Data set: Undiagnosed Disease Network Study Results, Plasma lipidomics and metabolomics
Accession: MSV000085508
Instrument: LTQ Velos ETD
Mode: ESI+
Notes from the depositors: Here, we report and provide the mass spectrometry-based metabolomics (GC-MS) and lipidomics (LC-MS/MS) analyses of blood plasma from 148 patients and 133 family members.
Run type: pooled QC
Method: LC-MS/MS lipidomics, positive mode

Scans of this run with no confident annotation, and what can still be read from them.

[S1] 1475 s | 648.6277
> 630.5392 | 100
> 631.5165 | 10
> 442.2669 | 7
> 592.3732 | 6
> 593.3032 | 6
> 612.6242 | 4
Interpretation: Ion formula C42H82NO3+; adduct and structure open. A better scan would help confirm this. Some main peaks are unassigned, so the spectrum may be mixed.

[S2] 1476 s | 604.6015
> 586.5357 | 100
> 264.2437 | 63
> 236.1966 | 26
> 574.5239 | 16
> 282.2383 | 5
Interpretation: Ion formula C40H78NO2+; adduct and structure open. A better scan would help confirm this. Some main peaks are unassigned, so the spectrum may be mixed.

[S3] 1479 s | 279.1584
> 149.0233 | 100 C8H5O3+
Interpretation: C16H23O4+; most likely C16H22O4 as [M+H]+. No structure assigned.
Possible structures for C16H22O4 [M+H]+ (probability): Dibutyl phthalate, CCCCOC(=O)c1ccccc1C(=O)OCCCC (0.27) | Octyl hydrogen phthalate, CCCCCCCCOC(=O)c1ccccc1C(=O)O (0.07) | Diisobutyl phthalate, CC(C)COC(=O)c1ccccc1C(=O)OCC(C)C (0.07) | none of these (0.59)

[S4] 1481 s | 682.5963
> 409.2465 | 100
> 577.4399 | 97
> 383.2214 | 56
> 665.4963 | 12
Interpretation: Ion formula C41H80NO6+; adduct and structure open. A better scan would help confirm this. Some main peaks are unassigned, so the spectrum may be mixed.

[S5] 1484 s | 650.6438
> 632.6343 | 100 C42H82NO2+ (H2O lost)
> 650.6452 | 34 C42H84NO3+ (precursor)
> 284.2948 | 33 C18H38NO+
> 266.2845 | 19 C18H36N+
> 300.2897 | 10 C18H38NO2+
> 302.3055 | 8 C18H40NO2+
> 614.6235 | 7 C42H80NO+ (2 H2O lost)
> 282.2796 | 6 C18H36NO+
> 264.2688 | 5 C18H34N+
Interpretation: Tentatively the lipid Cer 42:1;O2 (C42H83NO3, [M+H]+).

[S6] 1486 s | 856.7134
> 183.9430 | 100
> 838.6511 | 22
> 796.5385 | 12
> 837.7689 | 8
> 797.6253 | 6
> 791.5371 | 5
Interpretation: Ion formula C50H99NO7P+; adduct and structure open. A better scan would help confirm this. Some main peaks are unassigned, so the spectrum may be mixed.

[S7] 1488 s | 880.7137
> 184.0273 | 100 C8H9O3P+•
> 820.6536 | 27
> 821.6650 | 15 C49H92NO6P+•
> 597.4272 | 9 C34H62O6P+
> 862.7409 | 8
> 594.5050 | 6
> 598.5997 | 5
> 861.7176 | 4
Interpretation: Likely the lipid PC O-44:4 (C52H98NO7P, [M+H]+). A better scan would help confirm this.

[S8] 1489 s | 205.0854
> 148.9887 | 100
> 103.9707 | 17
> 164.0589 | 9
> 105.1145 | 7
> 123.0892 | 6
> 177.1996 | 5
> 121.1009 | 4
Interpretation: Tentative composition C12H13O3+. A better scan would help confirm this. Some main peaks are unassigned, so the spectrum may be mixed.

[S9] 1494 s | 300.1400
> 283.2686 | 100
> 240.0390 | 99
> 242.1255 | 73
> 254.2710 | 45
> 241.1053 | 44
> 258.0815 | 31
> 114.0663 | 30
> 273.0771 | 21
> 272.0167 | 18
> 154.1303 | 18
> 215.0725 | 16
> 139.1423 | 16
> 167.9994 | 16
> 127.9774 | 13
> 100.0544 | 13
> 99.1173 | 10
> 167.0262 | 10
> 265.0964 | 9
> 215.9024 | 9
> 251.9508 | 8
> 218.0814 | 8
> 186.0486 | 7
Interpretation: Small ions: 99.1173 C7H15+. No formula scored well. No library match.

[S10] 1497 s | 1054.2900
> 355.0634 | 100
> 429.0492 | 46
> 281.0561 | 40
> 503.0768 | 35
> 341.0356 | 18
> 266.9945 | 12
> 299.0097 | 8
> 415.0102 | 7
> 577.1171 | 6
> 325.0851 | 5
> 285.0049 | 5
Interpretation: Reads as siloxane background ion. A better scan would help confirm this.

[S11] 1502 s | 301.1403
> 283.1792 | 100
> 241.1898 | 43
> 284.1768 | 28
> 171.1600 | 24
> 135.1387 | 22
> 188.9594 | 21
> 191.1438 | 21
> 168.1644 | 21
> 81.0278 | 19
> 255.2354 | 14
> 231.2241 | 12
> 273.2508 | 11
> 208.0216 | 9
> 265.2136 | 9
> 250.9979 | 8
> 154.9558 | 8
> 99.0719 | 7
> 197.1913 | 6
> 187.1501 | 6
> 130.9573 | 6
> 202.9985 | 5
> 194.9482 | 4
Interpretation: Ion formula C16H22NaO4+; adduct and structure open. Another ion of the same compound would help confirm this.

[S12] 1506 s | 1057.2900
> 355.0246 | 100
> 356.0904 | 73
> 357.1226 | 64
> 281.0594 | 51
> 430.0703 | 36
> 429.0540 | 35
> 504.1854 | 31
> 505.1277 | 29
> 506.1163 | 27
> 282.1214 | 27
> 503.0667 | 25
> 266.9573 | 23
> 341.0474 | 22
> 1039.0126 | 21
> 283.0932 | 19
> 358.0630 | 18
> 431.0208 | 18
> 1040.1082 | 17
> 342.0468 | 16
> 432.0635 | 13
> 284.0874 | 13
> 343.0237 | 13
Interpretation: Reads as siloxane background ion. A better scan would help confirm this.

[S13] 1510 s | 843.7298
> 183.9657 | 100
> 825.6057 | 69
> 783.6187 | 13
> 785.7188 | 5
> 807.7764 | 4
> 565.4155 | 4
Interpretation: Ion formula C49H100N2O6P+; adduct and structure open. A better scan would help confirm this.

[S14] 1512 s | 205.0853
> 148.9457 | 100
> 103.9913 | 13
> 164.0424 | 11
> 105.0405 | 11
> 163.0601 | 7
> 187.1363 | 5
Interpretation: Tentative composition C12H13O3+. A better scan would help confirm this. Some main peaks are unassigned, so the spectrum may be mixed.

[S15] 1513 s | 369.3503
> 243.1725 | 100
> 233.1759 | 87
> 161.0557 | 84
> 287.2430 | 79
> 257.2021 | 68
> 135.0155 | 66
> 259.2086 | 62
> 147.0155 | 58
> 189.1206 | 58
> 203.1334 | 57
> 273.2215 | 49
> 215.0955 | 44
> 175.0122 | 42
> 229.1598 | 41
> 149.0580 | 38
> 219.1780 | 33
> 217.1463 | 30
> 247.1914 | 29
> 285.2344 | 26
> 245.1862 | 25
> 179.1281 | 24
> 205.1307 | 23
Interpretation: Ion formula C27H45+; adduct and structure open. A better scan would help confirm this. Some main peaks are unassigned, so the spectrum may be mixed.
